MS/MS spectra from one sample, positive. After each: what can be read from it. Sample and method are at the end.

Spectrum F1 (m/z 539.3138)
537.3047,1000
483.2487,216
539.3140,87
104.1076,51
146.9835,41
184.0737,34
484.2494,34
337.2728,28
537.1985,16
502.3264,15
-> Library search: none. Formula: undetermined. Precursor loses C4H8 to 483.2487. By mass alone: 104.1076 C5H14NO+. RT = 6.9 min

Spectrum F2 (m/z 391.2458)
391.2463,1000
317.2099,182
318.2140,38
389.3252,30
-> Tentative composition C21H36NaO5+. (p = 0.55). RT = 7.7 min

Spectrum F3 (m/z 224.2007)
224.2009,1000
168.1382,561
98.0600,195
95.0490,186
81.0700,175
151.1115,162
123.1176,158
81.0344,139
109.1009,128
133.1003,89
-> Probably FA 10:2 amide of isobutylamine, C14H25NO, as [M+H]+. (p = 0.77). RT = 6.8 min.
Peak assignments: 224.2009 C14H26NO+ precursor; 168.1382 C10H18NO+ loss of C4H8; 151.1115 C10H15O+ loss of C4H11N; 123.1176 C9H15+; 109.1009 C8H13+; 98.0600 C5H8NO+; 95.0490 C6H7O+; 81.0700 C6H9+; 81.0344 C5H5O+

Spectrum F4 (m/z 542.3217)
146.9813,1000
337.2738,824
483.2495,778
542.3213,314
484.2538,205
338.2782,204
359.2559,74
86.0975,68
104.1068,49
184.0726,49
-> Likely formula C26H50NO7P ([M+Na]+, ion C26H50NNaO7P+). Likely class: Glycerophospholipids. (p = 1.00). RT = 6.7 min.
Peak assignments: 542.3213 C26H50NNaO7P+ precursor; 483.2495 C23H41NaO7P+ loss of C3H9N; 337.2738 C21H37O3+; 146.9813 C2H5NaO4P+; 104.1068 C5H14NO+

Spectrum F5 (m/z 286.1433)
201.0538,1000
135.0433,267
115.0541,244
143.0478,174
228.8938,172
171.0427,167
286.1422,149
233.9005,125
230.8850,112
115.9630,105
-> Tentative composition C17H20NO3+. A better scan would help confirm this. (p = 0.67). RT = 11.0 min.
Peak assignments: 286.1422 C17H20NO3+ precursor; 201.0538 C12H9O3+ loss of C5H11N; 135.0433 C8H7O2+; 115.0541 C9H7+

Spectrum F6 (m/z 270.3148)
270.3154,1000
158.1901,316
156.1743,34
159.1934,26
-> [M]+ of C18H40N, probably Dimethyldioctylammonium, CCCCCCCC[N+](C)(C)CCCCCCCC. Likely class: Organonitrogen compounds. (p = 0.83). RT = 6.7 min.
Peak assignments: 270.3154 C18H40N+ precursor; 158.1901 C10H24N+; 156.1743 C10H22N+
Structure candidates for C18H40N [M]+, most likely first: Dimethyldioctylammonium, CCCCCCCC[N+](C)(C)CCCCCCCC, p=83%; something else, p=17%

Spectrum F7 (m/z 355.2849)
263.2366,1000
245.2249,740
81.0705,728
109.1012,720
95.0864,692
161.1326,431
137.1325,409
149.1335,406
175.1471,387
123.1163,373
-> Likely formula C21H38O4 ([M+H]+, ion C21H39O4+). (p = 0.95). RT = 7.2 min.
Peak assignments: 263.2366 C18H31O+ loss of C3H8O3; 245.2249 C18H29+; 175.1471 C13H19+; 161.1326 C12H17+; 137.1325 C10H17+; 123.1163 C9H15+; 109.1012 C8H13+; 95.0864 C7H11+; 81.0705 C6H9+

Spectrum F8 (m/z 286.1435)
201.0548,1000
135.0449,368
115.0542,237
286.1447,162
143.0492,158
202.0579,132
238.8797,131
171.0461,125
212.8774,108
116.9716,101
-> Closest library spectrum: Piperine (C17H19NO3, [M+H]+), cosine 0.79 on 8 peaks; too weak to name it. Tentative formulas, best first: C17H20NO3+ (score 0.53, explains 36%). If right, neutral C17H19NO3, [M+H]+. Under C17H20NO3+: fragments: 201.0548 C12H9O3+, 143.0492 C10H7O+, 135.0449 C8H7O2+, 115.0542 C9H7+. RT = 10.5 min

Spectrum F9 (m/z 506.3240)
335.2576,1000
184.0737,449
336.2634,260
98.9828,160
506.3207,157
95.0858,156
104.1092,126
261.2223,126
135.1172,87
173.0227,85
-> A weak lead: LPE 20:2, C25H48NO7P, [M+H]+. (p = 0.58). RT = 6.6 min.
Peak assignments: 506.3207 C25H49NO7P+ precursor; 335.2576 C21H35O3+; 261.2223 C18H29O+; 184.0737 C5H15NO4P+; 135.1172 C10H15+; 95.0858 C7H11+

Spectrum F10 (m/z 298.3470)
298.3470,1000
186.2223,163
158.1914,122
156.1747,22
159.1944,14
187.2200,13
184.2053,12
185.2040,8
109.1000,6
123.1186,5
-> The ion is C20H44N+. Likely class: Organonitrogen compounds. A better scan would help confirm this. (p = 0.93). RT = 7.3 min.
Peak assignments: 298.3470 C20H44N+ precursor; 186.2223 C12H28N+; 184.2053 C12H26N+; 156.1747 C10H22N+

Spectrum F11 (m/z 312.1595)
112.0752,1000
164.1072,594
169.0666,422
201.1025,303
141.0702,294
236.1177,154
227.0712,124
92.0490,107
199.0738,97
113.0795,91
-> Tentatively Piperettine, O=C(C=CC=CC=Cc1ccc2c(c1)OCO2)N1CCCCC1 (C19H21NO3, [M+H]+). Likely class: Benzodioxoles. (p = 0.66). RT = 6.2 min.
Peak assignments: 227.0712 C14H11O3+ loss of C5H11N; 164.1072 C10H14NO+; 141.0702 C11H9+; 112.0752 C6H10NO+; 92.0490 C6H6N+
Structure candidates for C19H21NO3 [M+H]+, most likely first: Piperettine, O=C(C=CC=CC=Cc1ccc2c(c1)OCO2)N1CCCCC1, p=66%; something else, p=34%

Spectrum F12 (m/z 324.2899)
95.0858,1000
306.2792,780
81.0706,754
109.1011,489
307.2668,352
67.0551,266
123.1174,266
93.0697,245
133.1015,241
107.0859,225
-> Likely formula C20H37NO2 ([M+H]+, ion C20H38NO2+). (p = 0.98). RT = 7.7 min.
Peak assignments: 306.2792 C20H36NO+ loss of H2O; 133.1015 C10H13+; 123.1174 C9H15+; 109.1011 C8H13+; 107.0859 C8H11+; 95.0858 C7H11+; 93.0697 C7H9+; 81.0706 C6H9+; 67.0551 C5H7+

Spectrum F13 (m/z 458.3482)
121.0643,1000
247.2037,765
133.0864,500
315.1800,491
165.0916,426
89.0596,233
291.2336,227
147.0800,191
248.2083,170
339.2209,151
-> Tentative composition C25H48NO6+. The call may need more than this one scan. (p = 0.70). RT = 7.7 min.
Peak assignments: 315.1800 C16H27O6+; 165.0916 C10H13O2+; 147.0800 C10H11O+; 121.0643 C8H9O+
Structure candidates for C25H44O6 [M+NH4]+, most likely first: CCCCCCCCCc1ccc(OCCOCCOCCOCCOCCO)cc1, p=17%; something else, p=83%

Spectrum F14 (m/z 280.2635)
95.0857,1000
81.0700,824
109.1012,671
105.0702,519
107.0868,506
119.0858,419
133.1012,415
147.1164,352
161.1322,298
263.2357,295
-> A weak lead: FA 18:2 amide, C18H33NO, [M+H]+. (p = 0.65). RT = 8.0 min.
Peak assignments: 263.2357 C18H31O+ loss of NH3; 147.1164 C11H15+; 133.1012 C10H13+; 119.0858 C9H11+; 109.1012 C8H13+; 105.0702 C8H9+; 95.0857 C7H11+; 81.0700 C6H9+

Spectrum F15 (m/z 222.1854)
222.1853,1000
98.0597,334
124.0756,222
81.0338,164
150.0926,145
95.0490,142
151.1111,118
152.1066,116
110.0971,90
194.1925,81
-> Probably FA 10:2 amide of pyrrolidine, C14H23NO, as [M+H]+. (p = 0.80). RT = 6.6 min.
Peak assignments: 222.1853 C14H24NO+ precursor; 152.1066 C9H14NO+ loss of C5H10; 151.1111 C10H15O+ loss of C4H9N; 124.0756 C7H10NO+ loss of C7H14; 110.0971 C7H12N+; 98.0597 C5H8NO+; 95.0490 C6H7O+; 81.0338 C5H5O+

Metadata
Source given for the study: food metagenome
Acquired on: maXis
Preparation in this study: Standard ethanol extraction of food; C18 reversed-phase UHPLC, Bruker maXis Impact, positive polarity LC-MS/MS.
Study design: Untargeted metabolomics of a plate of diverse complex foods from the Global FoodOmics project, extracted with ethanol. The runs cover many different foods with no controlled comparison, plus solvent blanks and a standard mix.
Extract: ethanol
Method: C18 RP-UHPLC, maXis Impact, positive LC-MS/MS
Material: Egg_roll_with_chicken_or_turkey
Title: GFOP - Food - Plate13 complex
Tags: Global FoodOmics, GFOP, food, complex foods, metabolome, microbiome
